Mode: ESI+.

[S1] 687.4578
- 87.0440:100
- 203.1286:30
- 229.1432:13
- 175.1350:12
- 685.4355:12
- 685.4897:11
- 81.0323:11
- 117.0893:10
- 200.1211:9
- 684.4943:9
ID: Small ions: 87.0440 C4H7O2+. tR 8.4 min.

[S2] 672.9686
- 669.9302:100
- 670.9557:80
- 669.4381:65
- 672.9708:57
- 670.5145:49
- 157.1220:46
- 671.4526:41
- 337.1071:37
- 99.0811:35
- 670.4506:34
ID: Small ions: 157.1220 C9H17O2+. tR 8.8 min.

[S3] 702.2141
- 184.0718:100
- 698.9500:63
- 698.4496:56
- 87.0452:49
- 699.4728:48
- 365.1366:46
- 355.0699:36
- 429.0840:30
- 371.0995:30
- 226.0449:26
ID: Likely siloxane background ion. A better scan would help confirm this. (p = 0.93). tR 8.6 min.

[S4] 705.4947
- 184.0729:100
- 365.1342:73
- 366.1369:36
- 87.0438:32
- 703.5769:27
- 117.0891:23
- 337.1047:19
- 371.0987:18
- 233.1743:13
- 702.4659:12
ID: Fragment formulas: 184.0729 C5H15NO4P+, 87.0438 C4H7O2+. A weak lead: SM 35:7;O2, C40H69N2O6P, [M+H]+. tR 8.6 min.

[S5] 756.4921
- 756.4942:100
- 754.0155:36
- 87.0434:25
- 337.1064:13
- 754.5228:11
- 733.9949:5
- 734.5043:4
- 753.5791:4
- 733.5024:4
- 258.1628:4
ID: Small ions: 87.0434 C4H7O2+. tR 8.7 min.

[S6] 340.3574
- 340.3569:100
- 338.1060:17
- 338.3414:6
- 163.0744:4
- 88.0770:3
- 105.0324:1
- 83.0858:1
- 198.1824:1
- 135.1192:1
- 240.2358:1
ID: Ion formula probably C22H46NO+. tR 8.6 min.

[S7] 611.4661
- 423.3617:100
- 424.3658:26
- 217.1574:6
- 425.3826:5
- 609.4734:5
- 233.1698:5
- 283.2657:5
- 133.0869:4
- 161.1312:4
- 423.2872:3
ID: C39H63O5+; most likely C39H62O5 as [M+H]+. No structure assigned. A better scan would help confirm this. (p = 0.81). tR 8.7 min.

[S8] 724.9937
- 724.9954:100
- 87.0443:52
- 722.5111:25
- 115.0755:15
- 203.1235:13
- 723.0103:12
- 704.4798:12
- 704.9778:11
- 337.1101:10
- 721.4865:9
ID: Small ions: 115.0755 C6H11O2+, 87.0443 C4H7O2+. tR 8.6 min.

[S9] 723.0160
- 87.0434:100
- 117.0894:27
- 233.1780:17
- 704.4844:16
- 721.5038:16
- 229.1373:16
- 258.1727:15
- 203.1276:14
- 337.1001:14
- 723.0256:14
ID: Small ions: 87.0434 C4H7O2+. tR 8.6 min.

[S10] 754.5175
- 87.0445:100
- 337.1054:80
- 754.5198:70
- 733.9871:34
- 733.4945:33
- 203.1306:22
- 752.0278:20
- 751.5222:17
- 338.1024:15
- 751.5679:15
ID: Small ions: 87.0445 C4H7O2+. tR 8.7 min.

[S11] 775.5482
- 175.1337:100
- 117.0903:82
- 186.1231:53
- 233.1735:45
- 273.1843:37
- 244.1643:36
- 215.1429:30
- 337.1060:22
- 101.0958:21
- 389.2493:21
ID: Small ions: 101.0958 C6H13O+. tR 8.5 min.

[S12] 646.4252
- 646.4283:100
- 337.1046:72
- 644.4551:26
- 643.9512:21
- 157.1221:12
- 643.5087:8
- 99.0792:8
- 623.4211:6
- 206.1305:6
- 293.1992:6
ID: Small ions: 157.1221 C9H17O2+. tR 8.6 min.

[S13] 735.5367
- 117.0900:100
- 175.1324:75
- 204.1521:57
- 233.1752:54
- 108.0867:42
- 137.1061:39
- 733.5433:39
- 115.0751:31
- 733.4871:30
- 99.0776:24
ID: Small ions: 115.0751 C6H11O2+. tR 8.4 min.

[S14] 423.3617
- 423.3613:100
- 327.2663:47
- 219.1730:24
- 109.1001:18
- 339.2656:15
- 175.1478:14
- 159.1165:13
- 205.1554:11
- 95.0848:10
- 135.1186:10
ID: Fragments: 327.2663 C23H35O+, 219.1730 C15H23O+, 175.1478 C13H19+, 109.1001 C8H13+. C30H47O+; most likely C30H46O as [M+H]+. No structure assigned. tR 8.4 min.

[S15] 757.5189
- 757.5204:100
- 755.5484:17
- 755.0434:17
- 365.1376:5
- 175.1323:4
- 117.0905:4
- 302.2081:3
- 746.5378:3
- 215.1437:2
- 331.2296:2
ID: Ion formula probably C41H75NO9P+. The selected precursor is its M+1 isotope peak. tR 8.4 min.

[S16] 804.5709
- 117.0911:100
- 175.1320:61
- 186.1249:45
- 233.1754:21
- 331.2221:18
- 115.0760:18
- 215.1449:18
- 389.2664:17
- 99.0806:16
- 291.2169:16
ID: Small ions: 117.0911 C6H13O2+, 99.0806 C6H11O+. tR 8.7 min.

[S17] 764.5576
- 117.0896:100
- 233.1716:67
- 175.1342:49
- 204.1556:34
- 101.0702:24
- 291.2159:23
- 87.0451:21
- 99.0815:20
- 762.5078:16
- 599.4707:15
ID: Ion formula probably C44H79NO7P+. tR 8.6 min.

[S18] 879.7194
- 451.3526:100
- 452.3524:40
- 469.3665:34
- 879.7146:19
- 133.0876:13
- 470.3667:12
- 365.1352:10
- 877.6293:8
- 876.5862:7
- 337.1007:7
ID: Ion formula probably C58H96NaO4+. Another ion of the same compound would help confirm this. (p = 0.81). tR 8.5 min.

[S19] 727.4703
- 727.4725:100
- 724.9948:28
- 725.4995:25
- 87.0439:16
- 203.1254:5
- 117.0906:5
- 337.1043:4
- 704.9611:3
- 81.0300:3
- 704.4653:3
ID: Small ions: 117.0906 C6H13O2+, 87.0439 C4H7O2+. tR 8.6 min.

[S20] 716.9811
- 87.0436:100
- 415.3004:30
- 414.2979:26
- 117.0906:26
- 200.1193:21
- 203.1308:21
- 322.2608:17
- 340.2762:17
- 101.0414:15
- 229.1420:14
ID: Small ions: 117.0906 C6H13O2+, 87.0436 C4H7O2+. tR 8.6 min.

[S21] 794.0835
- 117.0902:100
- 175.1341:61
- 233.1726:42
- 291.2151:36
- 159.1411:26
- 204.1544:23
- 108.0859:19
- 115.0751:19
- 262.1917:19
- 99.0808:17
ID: Small ions: 115.0751 C6H11O2+, 99.0808 C6H11O+. tR 8.8 min.

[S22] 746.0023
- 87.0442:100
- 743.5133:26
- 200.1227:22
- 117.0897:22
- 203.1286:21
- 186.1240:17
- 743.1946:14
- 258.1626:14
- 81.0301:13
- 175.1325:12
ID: Small ions: 87.0442 C4H7O2+. tR 8.8 min.

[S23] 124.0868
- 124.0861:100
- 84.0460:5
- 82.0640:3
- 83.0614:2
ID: The ion is C6H10N3+. tR 8.5 min.

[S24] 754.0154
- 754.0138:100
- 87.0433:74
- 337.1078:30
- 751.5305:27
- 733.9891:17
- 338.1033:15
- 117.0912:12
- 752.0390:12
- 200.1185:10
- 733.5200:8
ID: Small ions: 117.0912 C6H13O2+, 87.0433 C4H7O2+. tR 8.7 min.

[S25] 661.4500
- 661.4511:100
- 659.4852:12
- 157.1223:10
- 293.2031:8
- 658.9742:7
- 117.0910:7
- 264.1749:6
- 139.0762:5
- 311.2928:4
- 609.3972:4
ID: Small ions: 157.1223 C9H17O2+, 117.0910 C6H13O2+. tR 8.6 min.

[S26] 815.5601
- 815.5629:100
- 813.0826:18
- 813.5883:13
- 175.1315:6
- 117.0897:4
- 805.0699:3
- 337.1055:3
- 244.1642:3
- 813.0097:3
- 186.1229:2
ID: Ion formula probably C42H82NNaO10P+. The selected precursor is its M+1 isotope peak. tR 8.7 min.

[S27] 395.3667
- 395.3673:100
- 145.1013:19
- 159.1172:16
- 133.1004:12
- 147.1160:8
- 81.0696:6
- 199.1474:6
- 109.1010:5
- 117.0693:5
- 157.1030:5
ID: Assigned ions: 159.1172 C12H15+, 147.1160 C11H15+, 145.1013 C11H13+, 133.1004 C10H13+. Ion formula probably C29H47+. (p = 0.88). tR 8.4 min.
Candidates, with the chance of each: Ikshusterol, CCC(CCC(C)C1CCC2C3C(O)C=C4CC(O)CCC4(C)C3CCC12C)C(C)C as [M+H-2H2O]+, p=0.19; Stigmast-4-ene-3,6-diol, CCC(CCC(C)C1CCC2C3CC(O)C4=CC(O)CCC4(C)C3CCC12C)C(C)C as [M+H-2H2O]+, p=0.04; CCC(CCC(C)C1CCC2C3C=CC4=CC=CCC4(C)C3CCC12C)C(C)C as [M+H]+, p=0.04; none of these, p=0.73

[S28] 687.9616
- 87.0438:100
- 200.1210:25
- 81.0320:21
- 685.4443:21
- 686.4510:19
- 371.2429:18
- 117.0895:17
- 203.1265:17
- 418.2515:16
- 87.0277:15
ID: Small ions: 87.0438 C4H7O2+. tR 8.5 min.

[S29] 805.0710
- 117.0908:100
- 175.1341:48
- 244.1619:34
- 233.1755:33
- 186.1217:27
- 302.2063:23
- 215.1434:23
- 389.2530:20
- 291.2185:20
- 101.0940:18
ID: Small ions: 117.0908 C6H13O2+. tR 8.7 min.

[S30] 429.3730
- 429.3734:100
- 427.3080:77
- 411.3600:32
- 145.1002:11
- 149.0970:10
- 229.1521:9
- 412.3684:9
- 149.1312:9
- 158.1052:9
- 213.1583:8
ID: Main product ions: 411.3600 C29H47O+, 145.1002 C11H13+. Ion formula probably C29H49O2+. tR 8.5 min.

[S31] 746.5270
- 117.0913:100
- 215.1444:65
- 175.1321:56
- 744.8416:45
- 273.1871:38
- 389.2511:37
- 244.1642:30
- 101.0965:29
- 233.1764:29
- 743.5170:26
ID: Small ions: 117.0913 C6H13O2+, 101.0965 C6H13O+. tR 8.4 min.

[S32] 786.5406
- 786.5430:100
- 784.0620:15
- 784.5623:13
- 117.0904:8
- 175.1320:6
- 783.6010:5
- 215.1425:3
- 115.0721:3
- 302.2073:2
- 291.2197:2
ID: Ion formula probably C46H77NO7P+. A better scan would help confirm this. tR 8.5 min.

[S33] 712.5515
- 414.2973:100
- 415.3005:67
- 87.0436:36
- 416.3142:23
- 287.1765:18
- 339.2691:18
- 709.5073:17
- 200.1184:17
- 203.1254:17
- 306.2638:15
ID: Ion formula probably C44H74NO6+. (p = 0.62). tR 8.7 min.
Candidates for C44H73NO6 [M+H]+, with the chance of each: CCCCCC=CCC=CCCCCCCCC(=O)OC1CCC2(C)C(CCC3C2CC(O)C2(C)C(C(C)CCC(=O)NCC(=O)O)CCC32)C1, p=0.20; none of these, p=0.80

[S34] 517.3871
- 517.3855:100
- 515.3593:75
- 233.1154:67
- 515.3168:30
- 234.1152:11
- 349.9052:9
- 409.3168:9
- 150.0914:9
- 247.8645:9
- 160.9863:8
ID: Ion formula probably C30H54NaO5+. A better scan would help confirm this. tR 8.8 min.

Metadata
Organism: Homo sapiens
MS platform: maXis
Material: feces
Dataset: Danone fermentation study
